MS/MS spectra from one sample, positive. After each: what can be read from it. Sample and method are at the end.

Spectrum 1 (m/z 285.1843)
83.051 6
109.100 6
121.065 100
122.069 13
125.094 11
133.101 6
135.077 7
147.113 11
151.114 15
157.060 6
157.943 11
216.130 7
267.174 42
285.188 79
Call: Losses from the precursor: H2O to 267.174. Formula candidates: C19H25O2+ 0.92. The first would be C19H24O2 as [M+H]+. If C19H25O2+: fragments: 267.174 C19H23O+, 133.101 C10H13+, 121.065 C8H9O+, 109.100 C8H13+. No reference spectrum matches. tR 266 s.

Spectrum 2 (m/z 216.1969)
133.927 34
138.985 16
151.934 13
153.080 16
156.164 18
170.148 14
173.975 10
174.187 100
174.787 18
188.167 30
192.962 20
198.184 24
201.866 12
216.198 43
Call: Composition C12H26NO2+; not identified further. A better scan would help confirm this. Some main peaks are unassigned, so the spectrum may be mixed. tR 270 s.

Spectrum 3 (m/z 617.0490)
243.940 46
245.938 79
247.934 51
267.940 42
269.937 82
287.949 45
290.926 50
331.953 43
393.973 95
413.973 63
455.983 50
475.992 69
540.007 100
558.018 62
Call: Reads as inorganic or metal-containing ion. (p = 0.80). tR 275 s.

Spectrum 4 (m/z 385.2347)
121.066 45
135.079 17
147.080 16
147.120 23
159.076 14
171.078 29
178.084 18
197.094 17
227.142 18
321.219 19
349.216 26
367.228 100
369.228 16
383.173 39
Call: Composition C24H33O4+; not identified further. A better scan would help confirm this. tR 275 s.

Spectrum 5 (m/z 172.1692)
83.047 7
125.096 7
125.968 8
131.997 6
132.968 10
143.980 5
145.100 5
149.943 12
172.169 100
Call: Tentative composition C10H22NO+. tR 278 s.

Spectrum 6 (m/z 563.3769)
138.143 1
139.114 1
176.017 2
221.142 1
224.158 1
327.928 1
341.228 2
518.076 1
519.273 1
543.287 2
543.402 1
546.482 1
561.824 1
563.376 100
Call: Composition C27H56NaO10+; not identified further. This ion alone may not settle the call. tR 280 s.

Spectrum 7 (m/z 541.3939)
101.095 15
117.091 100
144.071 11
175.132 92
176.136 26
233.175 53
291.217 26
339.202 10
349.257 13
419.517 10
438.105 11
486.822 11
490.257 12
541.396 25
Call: Likely PPG (9), CC(O)COC(C)COC(C)COC(C)COC(C)COC(C)COC(C)COC(C)COC(C)CO (C27H56O10, [M+H]+). (p = 0.83). tR 281 s.
Peak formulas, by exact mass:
  101.095 C6H13O+
  117.091 C6H13O2+
  175.132 C9H19O3+
  233.175 C12H25O4+
  291.217 C15H31O5+
  339.202 C15H31O8+
  349.257 C18H37O6+
  541.396 C27H57O10+ precursor
Ranked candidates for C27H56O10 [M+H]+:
  PPG (9), CC(O)COC(C)COC(C)COC(C)COC(C)COC(C)COC(C)COC(C)COC(C)CO 0.83
  something else 0.17

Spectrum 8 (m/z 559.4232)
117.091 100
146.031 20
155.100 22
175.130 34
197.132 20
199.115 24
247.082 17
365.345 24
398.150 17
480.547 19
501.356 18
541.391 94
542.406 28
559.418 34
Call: By mass alone: 117.091 C6H13O2+. Formula: undetermined. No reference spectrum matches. tR 282 s.

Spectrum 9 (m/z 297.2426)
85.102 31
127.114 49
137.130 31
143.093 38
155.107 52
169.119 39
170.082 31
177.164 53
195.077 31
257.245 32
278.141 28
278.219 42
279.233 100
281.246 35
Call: Composition C18H33O3+; not identified further. Some main peaks are unassigned, so the spectrum may be mixed. tR 287 s.

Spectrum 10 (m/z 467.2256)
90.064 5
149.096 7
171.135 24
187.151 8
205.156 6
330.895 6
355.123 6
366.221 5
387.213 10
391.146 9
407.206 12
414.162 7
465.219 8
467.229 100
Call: By mass alone: 149.096 C10H13O+. Formula: undetermined. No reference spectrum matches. tR 294 s.

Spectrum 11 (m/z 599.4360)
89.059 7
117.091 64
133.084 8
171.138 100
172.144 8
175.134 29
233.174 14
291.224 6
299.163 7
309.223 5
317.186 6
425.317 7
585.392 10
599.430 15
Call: C30H63O11+; most likely C30H62O11 as [M+H]+. No structure assigned. Likely class: Organooxygen compounds. (p = 0.79). tR 299 s.
Peak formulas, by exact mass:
  89.059 C4H9O2+
  117.091 C6H13O2+
  171.138 C10H19O2+
  233.174 C12H25O4+
  299.163 C19H23O3+
  599.430 C30H63O11+ precursor
Ranked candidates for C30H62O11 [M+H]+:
  PPG (10), CC(O)COC(C)COC(C)COC(C)COC(C)COC(C)COC(C)COC(C)COC(C)COC(C)CO 0.32
  CC(O)COC(C)COC(C)COC(C)COC(C)COCC(C)OCC(C)OCC(C)OCC(C)OCC(C)O 0.13
  something else 0.55

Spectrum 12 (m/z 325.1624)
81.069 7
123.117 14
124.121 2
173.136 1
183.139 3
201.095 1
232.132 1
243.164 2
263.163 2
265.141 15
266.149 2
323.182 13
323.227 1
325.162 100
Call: Tentative composition C15H26NaO6+. A better scan would help confirm this. (p = 0.82). tR 299 s.
Peak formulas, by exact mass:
  81.069 C6H9+
  123.117 C9H15+
  265.141 C13H22NaO4+
  325.162 C15H26NaO6+ precursor

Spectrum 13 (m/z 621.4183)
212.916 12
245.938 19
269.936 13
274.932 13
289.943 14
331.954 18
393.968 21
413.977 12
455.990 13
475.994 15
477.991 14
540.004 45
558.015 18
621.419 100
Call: Tentative composition C30H62NaO11+. This ion alone may not settle the call. Some main peaks are unassigned, so the spectrum may be mixed. tR 299 s.

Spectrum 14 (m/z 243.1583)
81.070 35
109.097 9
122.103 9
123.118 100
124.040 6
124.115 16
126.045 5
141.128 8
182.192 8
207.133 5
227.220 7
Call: Composition C13H23O4+; not identified further. A better scan would help confirm this. tR 299 s.

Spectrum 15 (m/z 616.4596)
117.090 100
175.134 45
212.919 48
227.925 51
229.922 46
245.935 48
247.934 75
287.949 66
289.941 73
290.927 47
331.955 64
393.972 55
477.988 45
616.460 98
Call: Tentative composition C30H66NO11+. A better scan would help confirm this. Some main peaks are unassigned, so the spectrum may be mixed. tR 300 s.

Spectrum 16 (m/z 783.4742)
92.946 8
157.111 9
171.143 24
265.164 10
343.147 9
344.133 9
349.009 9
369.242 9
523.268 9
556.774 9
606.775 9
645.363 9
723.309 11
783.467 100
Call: Tentative composition C36H72NaO16+. A better scan would help confirm this. tR 302 s.

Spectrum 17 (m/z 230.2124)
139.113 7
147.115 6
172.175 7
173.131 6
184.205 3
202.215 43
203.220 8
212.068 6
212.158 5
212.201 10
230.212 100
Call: C13H28NO2+; most likely C13H27NO2 as [M+H]+. No structure assigned. A better scan would help confirm this. (p = 0.87). tR 308 s.
Peak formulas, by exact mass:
  184.205 C12H26N+
  202.215 C12H28NO+
  212.201 C13H26NO+
  230.212 C13H28NO2+ precursor

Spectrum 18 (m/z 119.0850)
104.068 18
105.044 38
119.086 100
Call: Composition C9H11+; not identified further. A better scan would help confirm this. tR 311 s.

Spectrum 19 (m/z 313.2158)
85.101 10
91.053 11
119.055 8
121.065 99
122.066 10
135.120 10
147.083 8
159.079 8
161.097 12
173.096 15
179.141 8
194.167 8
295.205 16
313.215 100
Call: C21H29O2+; most likely C21H28O2 as [M+H]+. No structure assigned. (p = 0.78). tR 311 s.
Peak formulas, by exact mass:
  85.101 C6H13+
  91.053 C7H7+
  121.065 C8H9O+
  159.079 C11H11O+
  173.096 C12H13O+
  295.205 C21H27O+
  313.215 C21H29O2+ precursor
Ranked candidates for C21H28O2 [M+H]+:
  Delta(1)-progesterone, CC(=O)C1CCC2C3CCC4=CC(=O)C=CC4(C)C3CCC12C 0.32
  CC(=O)C1CCC2C3CCc4cc(O)cc(C)c4C3CCC12C 0.07
  CC(=O)C1CCC2C3CCC4(C=CC(=O)C=C4C)C3CCC12C 0.05
  something else 0.56

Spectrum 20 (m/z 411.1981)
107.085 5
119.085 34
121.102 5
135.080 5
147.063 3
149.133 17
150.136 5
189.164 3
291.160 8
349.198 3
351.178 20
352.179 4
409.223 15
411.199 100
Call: C19H32NaO8+; most likely C19H32O8 as [M+Na]+. No structure assigned. (p = 0.89). tR 312 s.
Peak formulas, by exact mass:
  107.085 C8H11+
  119.085 C9H11+
  135.080 C9H11O+
  149.133 C11H17+
  189.164 C14H21+
  291.160 C17H23O4+
  349.198 C18H30NaO5+
  351.178 C17H28NaO6+
  411.199 C19H32NaO8+ precursor

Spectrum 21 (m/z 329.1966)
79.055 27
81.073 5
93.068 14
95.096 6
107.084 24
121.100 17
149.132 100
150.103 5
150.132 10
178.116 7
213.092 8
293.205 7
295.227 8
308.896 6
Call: Composition C17H29O6+; not identified further. A better scan would help confirm this. (p = 0.91). tR 312 s.
Peak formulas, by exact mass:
  79.055 C6H7+
  121.100 C9H13+
  149.132 C11H17+

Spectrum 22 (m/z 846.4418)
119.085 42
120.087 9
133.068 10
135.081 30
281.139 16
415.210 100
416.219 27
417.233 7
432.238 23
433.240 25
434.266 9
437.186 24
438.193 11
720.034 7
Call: By mass alone: 135.081 C9H11O+, 119.085 C9H11+. Formula: undetermined. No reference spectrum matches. tR 312 s.

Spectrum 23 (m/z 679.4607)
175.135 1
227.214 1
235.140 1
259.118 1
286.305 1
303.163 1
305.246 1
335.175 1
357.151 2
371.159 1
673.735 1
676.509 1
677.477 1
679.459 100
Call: Tentative composition C33H68NaO12+. This ion alone may not settle the call. tR 316 s.

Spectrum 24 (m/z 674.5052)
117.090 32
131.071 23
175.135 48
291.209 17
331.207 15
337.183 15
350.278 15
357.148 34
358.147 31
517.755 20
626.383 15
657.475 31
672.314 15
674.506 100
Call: Tentative composition C33H72NO12+. A better scan would help confirm this. tR 316 s.

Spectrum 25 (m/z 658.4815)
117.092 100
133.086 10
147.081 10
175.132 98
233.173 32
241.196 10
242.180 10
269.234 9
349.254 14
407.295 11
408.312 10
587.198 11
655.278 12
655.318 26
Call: By mass alone: 117.092 C6H13O2+. Formula: undetermined. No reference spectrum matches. tR 318 s.

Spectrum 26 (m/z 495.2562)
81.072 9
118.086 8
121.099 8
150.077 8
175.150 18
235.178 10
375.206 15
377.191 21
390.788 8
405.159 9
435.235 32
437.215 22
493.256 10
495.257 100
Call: Tentative composition C24H40NaO9+. tR 319 s.

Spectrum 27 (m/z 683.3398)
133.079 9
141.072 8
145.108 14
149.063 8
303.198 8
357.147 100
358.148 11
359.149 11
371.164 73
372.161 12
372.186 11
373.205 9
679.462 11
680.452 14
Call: Tentatively Natamycin, CC1CC=CC=CC=CC=CC(OC2OC(C)C(O)C(N)C2O)CC2OC(O)(CC(O)CC3OC3C=CC(=O)O1)CC(O)C2C(=O)O (C33H47NO13, [M+NH4]+). A better scan would help confirm this. (p = 0.54). tR 323 s.
Peak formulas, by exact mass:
  357.147 C24H21O3+
  372.186 C14H30NO10+
  373.205 C15H33O10+
Ranked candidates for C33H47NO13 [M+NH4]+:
  Natamycin, CC1CC=CC=CC=CC=CC(OC2OC(C)C(O)C(N)C2O)CC2OC(O)(CC(O)CC3OC3C=CC(=O)O1)CC(O)C2C(=O)O 0.54
  something else 0.46

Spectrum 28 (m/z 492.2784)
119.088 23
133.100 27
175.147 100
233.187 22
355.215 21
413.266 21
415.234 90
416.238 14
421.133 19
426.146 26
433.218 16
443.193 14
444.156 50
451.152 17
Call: Composition C23H42NO10+; not identified further. A better scan would help confirm this. tR 324 s.

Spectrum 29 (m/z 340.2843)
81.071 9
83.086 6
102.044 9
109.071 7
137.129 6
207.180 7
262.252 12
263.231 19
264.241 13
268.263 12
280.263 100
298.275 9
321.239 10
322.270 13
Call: C20H38NO3+; most likely C20H37NO3 as [M+H]+. No structure assigned. (p = 0.80). tR 325 s.
Peak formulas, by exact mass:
  83.086 C6H11+
  262.252 C18H32N+
  268.263 C17H34NO+
  280.263 C18H34NO+
  298.275 C18H36NO2+

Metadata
Organism or sample type: Homo sapiens
MS platform: maXis impact HD
Preparation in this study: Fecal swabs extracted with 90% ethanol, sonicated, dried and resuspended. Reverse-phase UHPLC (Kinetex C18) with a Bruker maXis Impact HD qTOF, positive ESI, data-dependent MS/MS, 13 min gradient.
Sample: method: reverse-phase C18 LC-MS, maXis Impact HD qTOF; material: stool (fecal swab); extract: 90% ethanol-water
Study: American Gut Phase 1 - Metabolomics
